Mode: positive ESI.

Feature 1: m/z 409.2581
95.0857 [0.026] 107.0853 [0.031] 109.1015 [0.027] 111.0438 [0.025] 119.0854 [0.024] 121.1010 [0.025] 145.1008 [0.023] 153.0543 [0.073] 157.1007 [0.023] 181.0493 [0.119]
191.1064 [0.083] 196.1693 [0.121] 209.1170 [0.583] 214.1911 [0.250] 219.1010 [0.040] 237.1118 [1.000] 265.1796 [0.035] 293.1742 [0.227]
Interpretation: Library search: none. Formula: undetermined. Elutes at 10.5 min.

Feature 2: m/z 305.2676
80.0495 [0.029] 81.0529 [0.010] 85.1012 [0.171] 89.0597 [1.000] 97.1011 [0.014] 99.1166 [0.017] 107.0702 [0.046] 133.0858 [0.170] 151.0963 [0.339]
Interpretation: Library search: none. Formula: undetermined. Low-mass fragments fit 133.0858 C6H13O3+, 89.0597 C4H9O2+, 85.1012 C6H13+. Elutes at 10.7 min.

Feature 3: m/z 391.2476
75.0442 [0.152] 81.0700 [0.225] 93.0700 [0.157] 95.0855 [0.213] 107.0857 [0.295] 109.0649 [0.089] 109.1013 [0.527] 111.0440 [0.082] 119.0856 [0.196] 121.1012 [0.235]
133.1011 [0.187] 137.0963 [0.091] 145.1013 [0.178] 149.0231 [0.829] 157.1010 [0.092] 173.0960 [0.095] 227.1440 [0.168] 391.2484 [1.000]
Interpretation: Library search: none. Formula: undetermined. Low-mass fragments fit 157.1010 C12H13+, 137.0963 C9H13O+, 133.1011 C10H13+, 121.1012 C9H13+, 119.0856 C9H11+, 111.0440 C6H7O2+, 109.1013 C8H13+, 109.0649 C7H9O+, 107.0857 C8H11+, 95.0855 C7H11+, 93.0700 C7H9+, 81.0700 C6H9+, 75.0442 C3H7O2+. Elutes at 10.8 min.

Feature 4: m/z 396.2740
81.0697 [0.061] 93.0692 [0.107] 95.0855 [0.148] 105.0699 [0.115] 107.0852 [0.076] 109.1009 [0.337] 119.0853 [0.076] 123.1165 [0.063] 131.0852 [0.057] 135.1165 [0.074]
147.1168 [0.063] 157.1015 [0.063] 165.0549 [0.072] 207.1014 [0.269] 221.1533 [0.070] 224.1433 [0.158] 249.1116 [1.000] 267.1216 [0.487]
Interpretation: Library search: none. Formula: undetermined. Low-mass fragments fit 157.1015 C12H13+, 147.1168 C11H15+, 135.1165 C10H15+, 131.0852 C10H11+, 123.1165 C9H15+, 119.0853 C9H11+, 109.1009 C8H13+, 107.0852 C8H11+, 105.0699 C8H9+, 95.0855 C7H11+, 93.0692 C7H9+, 81.0697 C6H9+. Elutes at 10.7 min.

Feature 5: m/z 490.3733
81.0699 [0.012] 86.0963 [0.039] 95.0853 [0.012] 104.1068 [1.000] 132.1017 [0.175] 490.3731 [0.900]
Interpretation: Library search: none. Formula: undetermined. Low-mass fragments fit 132.1017 C6H14NO2+, 104.1068 C5H14NO+. Elutes at 10.6 min.

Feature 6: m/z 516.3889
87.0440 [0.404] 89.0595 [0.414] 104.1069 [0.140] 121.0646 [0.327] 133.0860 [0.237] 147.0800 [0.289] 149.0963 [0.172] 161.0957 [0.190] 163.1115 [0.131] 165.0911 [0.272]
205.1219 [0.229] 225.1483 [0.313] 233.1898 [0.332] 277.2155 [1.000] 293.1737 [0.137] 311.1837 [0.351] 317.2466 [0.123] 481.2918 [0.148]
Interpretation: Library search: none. Formula: undetermined. Low-mass fragments fit 163.1115 C11H15O+, 149.0963 C10H13O+, 133.0860 C6H13O3+, 121.0646 C8H9O+, 104.1069 C5H14NO+, 89.0595 C4H9O2+, 87.0440 C4H7O2+. Elutes at 10.7 min.

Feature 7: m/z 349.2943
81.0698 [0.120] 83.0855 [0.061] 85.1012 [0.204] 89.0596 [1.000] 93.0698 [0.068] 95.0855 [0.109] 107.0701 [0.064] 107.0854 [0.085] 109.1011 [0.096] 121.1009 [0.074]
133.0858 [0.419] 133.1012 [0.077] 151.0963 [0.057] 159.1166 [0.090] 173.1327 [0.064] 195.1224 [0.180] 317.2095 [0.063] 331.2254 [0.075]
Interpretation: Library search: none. Formula: undetermined. Low-mass fragments fit 133.1012 C10H13+, 133.0858 C6H13O3+, 121.1009 C9H13+, 109.1011 C8H13+, 107.0854 C8H11+, 107.0701 C4H11O3+, 95.0855 C7H11+, 93.0698 C7H9+, 89.0596 C4H9O2+, 85.1012 C6H13+, 83.0855 C6H11+, 81.0698 C6H9+. Elutes at 10.7 min.

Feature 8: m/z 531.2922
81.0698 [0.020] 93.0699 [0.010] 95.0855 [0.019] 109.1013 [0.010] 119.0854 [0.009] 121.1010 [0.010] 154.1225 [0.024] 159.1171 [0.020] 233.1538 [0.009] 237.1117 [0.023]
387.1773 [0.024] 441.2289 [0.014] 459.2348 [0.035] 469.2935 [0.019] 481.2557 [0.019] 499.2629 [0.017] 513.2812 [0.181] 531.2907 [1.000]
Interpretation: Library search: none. Formula: undetermined. Low-mass fragments fit 159.1171 C12H15+, 154.1225 C9H16NO+, 121.1010 C9H13+, 109.1013 C8H13+, 95.0855 C7H11+, 93.0699 C7H9+, 81.0698 C6H9+. Elutes at 10.6 min.

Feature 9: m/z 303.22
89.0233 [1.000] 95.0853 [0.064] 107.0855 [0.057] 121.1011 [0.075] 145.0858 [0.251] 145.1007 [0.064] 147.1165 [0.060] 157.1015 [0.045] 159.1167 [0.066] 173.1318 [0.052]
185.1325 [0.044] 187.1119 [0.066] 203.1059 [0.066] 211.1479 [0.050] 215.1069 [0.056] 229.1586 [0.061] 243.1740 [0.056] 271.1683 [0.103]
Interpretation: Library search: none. Formula: undetermined. Low-mass fragments fit 95.0853 C7H11+, 89.0233 C3H5O3+. Elutes at 10.8 min.

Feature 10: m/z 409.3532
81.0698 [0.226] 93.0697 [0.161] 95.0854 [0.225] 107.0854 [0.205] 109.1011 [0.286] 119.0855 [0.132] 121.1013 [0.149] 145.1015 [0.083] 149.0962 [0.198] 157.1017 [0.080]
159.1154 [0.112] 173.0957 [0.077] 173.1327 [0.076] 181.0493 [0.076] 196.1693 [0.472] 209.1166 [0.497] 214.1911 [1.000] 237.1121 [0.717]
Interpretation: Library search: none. Formula: undetermined. Low-mass fragments fit 173.1327 C13H17+, 157.1017 C12H13+, 149.0962 C10H13O+, 121.1013 C9H13+, 119.0855 C9H11+, 109.1011 C8H13+, 107.0854 C8H11+, 95.0854 C7H11+, 93.0697 C7H9+, 81.0698 C6H9+. Elutes at 10.6 min.

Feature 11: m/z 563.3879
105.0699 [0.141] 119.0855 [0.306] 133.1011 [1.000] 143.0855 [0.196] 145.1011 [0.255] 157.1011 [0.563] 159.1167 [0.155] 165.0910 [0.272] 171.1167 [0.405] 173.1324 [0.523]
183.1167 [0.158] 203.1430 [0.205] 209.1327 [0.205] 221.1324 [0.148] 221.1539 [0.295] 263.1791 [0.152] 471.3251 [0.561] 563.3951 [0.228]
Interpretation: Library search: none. Formula: undetermined. Low-mass fragments fit 173.1324 C13H17+, 171.1167 C13H15+, 159.1167 C12H15+, 157.1011 C12H13+, 143.0855 C11H11+, 133.1011 C10H13+, 119.0855 C9H11+, 105.0699 C8H9+. Elutes at 10.5 min.

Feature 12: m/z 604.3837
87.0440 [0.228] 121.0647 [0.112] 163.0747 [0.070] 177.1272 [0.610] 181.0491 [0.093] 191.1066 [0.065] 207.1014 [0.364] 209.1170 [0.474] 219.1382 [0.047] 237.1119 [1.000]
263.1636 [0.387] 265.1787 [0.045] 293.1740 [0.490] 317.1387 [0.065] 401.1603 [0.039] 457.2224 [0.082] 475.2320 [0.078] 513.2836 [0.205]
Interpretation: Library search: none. Formula: undetermined. Low-mass fragments fit 121.0647 C8H9O+, 87.0440 C4H7O2+. Elutes at 10.8 min.

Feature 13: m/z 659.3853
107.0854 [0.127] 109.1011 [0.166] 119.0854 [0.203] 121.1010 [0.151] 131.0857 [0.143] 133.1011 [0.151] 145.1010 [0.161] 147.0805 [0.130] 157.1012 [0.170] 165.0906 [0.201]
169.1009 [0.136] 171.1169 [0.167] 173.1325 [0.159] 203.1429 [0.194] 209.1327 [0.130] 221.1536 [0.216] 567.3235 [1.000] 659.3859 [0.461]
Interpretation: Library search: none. Formula: undetermined. Low-mass fragments fit 173.1325 C13H17+, 171.1169 C13H15+, 169.1009 C13H13+, 157.1012 C12H13+, 133.1011 C10H13+, 131.0857 C10H11+, 121.1010 C9H13+, 119.0854 C9H11+, 109.1011 C8H13+, 107.0854 C8H11+. Elutes at 10.8 min.

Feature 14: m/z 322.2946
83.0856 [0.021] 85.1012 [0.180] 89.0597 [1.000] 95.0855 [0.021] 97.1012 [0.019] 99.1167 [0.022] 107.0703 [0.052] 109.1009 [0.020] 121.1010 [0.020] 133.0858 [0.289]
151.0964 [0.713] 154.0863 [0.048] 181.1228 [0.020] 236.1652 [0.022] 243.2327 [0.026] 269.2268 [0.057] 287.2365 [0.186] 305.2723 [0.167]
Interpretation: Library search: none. Formula: undetermined. Low-mass fragments fit 107.0703 C4H11O3+, 89.0597 C4H9O2+, 85.1012 C6H13+. Elutes at 10.7 min.

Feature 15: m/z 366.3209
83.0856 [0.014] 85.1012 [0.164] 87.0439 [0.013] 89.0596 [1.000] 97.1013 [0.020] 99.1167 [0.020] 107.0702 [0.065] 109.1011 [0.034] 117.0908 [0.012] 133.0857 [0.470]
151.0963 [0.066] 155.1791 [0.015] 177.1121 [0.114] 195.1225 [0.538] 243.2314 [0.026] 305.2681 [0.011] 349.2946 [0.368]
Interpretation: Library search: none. Formula: undetermined. Low-mass fragments fit 133.0857 C6H13O3+, 107.0702 C4H11O3+, 89.0596 C4H9O2+, 85.1012 C6H13+. Elutes at 10.7 min.

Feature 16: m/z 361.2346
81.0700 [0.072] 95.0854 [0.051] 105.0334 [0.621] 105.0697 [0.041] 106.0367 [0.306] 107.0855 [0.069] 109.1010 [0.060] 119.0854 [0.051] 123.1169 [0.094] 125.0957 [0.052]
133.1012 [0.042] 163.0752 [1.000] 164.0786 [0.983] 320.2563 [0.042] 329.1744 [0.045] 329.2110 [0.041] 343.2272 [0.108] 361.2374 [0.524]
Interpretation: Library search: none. Formula: undetermined. Low-mass fragments fit 123.1169 C9H15+, 119.0854 C9H11+, 109.1010 C8H13+, 107.0855 C8H11+, 95.0854 C7H11+, 81.0700 C6H9+. Elutes at 10.4 min.

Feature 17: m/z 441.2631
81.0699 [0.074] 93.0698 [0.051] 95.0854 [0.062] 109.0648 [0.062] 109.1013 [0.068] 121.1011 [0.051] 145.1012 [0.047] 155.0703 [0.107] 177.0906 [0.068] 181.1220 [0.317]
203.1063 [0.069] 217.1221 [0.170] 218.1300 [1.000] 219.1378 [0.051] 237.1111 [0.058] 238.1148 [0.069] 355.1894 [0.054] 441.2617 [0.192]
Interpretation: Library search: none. Formula: undetermined. Low-mass fragments fit 155.0703 C8H11O3+, 121.1011 C9H13+, 109.1013 C8H13+, 109.0648 C7H9O+, 95.0854 C7H11+, 93.0698 C7H9+, 81.0699 C6H9+. Elutes at 10.5 min.

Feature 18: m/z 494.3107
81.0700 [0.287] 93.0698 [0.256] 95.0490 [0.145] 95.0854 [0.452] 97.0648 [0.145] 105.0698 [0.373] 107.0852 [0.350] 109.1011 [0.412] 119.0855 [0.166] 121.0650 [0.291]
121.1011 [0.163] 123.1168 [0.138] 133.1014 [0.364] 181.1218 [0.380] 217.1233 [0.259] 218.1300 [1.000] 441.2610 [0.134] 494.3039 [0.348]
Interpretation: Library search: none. Formula: undetermined. Low-mass fragments fit 133.1014 C10H13+, 123.1168 C9H15+, 121.1011 C9H13+, 121.0650 C8H9O+, 119.0855 C9H11+, 109.1011 C8H13+, 107.0852 C8H11+, 105.0698 C8H9+, 97.0648 C6H9O+, 95.0854 C7H11+, 95.0490 C6H7O+, 93.0698 C7H9+, 81.0700 C6H9+. Elutes at 10.5 min.

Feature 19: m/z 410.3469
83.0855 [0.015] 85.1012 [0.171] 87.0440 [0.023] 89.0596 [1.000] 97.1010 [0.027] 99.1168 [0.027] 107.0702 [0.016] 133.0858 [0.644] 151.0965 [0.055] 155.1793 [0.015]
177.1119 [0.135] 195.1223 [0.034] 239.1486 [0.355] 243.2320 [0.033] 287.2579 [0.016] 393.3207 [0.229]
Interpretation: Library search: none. Formula: undetermined. Low-mass fragments fit 133.0858 C6H13O3+, 89.0596 C4H9O2+, 85.1012 C6H13+. Elutes at 10.6 min.

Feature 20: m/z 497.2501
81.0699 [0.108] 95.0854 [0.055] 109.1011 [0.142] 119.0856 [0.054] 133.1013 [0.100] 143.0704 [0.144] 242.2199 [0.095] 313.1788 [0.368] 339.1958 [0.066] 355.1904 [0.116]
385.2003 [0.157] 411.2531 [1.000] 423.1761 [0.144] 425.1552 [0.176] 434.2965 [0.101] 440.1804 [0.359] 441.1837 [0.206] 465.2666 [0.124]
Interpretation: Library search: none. Formula: undetermined. Low-mass fragments fit 143.0704 C7H11O3+, 133.1013 C10H13+, 119.0856 C9H11+, 109.1011 C8H13+, 95.0854 C7H11+, 81.0699 C6H9+. Elutes at 10.8 min.

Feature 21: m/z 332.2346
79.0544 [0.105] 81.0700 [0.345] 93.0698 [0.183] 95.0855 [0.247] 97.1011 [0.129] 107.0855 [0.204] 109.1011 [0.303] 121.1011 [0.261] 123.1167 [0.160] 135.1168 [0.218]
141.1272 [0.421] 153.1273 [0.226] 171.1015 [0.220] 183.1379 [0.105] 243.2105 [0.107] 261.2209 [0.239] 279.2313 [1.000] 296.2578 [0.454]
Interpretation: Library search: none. Formula: undetermined. Low-mass fragments fit 153.1273 C10H17O+, 141.1272 C9H17O+, 135.1168 C10H15+, 123.1167 C9H15+, 121.1011 C9H13+, 109.1011 C8H13+, 107.0855 C8H11+, 97.1011 C7H13+, 95.0855 C7H11+, 93.0698 C7H9+, 81.0700 C6H9+, 79.0544 C6H7+. Elutes at 10.5 min.

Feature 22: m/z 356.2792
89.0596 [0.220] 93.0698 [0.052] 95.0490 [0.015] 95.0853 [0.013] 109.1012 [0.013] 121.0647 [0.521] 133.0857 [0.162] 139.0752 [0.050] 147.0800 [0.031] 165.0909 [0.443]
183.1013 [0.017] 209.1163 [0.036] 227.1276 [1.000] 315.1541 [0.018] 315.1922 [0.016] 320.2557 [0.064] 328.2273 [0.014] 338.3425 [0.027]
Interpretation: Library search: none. Formula: undetermined. Low-mass fragments fit 133.0857 C6H13O3+, 121.0647 C8H9O+, 93.0698 C7H9+, 89.0596 C4H9O2+. Elutes at 10.4 min.

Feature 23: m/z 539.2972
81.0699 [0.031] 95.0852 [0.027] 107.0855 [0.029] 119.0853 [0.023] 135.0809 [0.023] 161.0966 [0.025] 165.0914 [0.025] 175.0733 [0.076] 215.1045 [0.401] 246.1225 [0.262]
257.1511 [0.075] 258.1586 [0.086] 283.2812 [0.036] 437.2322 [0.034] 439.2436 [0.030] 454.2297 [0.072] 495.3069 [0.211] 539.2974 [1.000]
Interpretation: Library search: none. Formula: undetermined. Low-mass fragments fit 165.0914 C10H13O2+, 135.0809 C9H11O+, 119.0853 C9H11+, 107.0855 C8H11+, 95.0852 C7H11+, 81.0699 C6H9+. Elutes at 10.5 min.

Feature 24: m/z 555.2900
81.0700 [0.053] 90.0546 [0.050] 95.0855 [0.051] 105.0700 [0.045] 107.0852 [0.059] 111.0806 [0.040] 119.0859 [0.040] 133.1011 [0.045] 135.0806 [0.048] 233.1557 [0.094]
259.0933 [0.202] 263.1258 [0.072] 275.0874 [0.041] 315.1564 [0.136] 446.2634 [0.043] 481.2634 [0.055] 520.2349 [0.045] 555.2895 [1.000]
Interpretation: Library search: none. Formula: undetermined. Low-mass fragments fit 135.0806 C9H11O+, 133.1011 C10H13+, 119.0859 C9H11+, 111.0806 C7H11O+, 107.0852 C8H11+, 105.0700 C8H9+, 95.0855 C7H11+, 90.0546 C3H8NO2+, 81.0700 C6H9+. Elutes at 10.8 min.

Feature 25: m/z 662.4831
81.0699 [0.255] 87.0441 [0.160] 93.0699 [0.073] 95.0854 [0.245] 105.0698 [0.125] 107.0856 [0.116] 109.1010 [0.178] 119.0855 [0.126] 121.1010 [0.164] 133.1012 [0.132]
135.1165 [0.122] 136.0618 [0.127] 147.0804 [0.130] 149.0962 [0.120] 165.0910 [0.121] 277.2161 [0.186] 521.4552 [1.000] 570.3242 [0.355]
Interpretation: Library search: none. Formula: undetermined. Low-mass fragments fit 149.0962 C10H13O+, 135.1165 C10H15+, 133.1012 C10H13+, 121.1010 C9H13+, 119.0855 C9H11+, 109.1010 C8H13+, 107.0856 C8H11+, 105.0698 C8H9+, 95.0854 C7H11+, 93.0699 C7H9+, 87.0441 C4H7O2+, 81.0699 C6H9+. Elutes at 10.8 min.
